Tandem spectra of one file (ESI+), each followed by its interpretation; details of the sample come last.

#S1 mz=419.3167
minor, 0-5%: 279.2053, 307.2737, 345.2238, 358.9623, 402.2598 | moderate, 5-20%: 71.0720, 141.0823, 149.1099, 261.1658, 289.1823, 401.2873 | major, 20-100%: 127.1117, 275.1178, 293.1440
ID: Ion formula probably C26H43O4+. A better scan would help confirm this. Some main peaks are unassigned, so the spectrum may be mixed. RT = 799 s

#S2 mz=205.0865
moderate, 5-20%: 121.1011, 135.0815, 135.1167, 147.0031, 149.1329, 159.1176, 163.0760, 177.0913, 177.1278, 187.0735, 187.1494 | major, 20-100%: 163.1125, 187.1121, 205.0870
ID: Ion formula probably C12H13O3+. A better scan would help confirm this. RT = 799 s

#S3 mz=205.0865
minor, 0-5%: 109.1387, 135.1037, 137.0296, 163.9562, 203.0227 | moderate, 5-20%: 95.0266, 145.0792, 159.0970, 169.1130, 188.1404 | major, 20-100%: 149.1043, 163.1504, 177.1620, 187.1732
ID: Ion formula probably C12H13O3+. A better scan would help confirm this. Some main peaks are unassigned, so the spectrum may be mixed. RT = 800 s

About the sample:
MS platform: LTQ Velos ETD
Study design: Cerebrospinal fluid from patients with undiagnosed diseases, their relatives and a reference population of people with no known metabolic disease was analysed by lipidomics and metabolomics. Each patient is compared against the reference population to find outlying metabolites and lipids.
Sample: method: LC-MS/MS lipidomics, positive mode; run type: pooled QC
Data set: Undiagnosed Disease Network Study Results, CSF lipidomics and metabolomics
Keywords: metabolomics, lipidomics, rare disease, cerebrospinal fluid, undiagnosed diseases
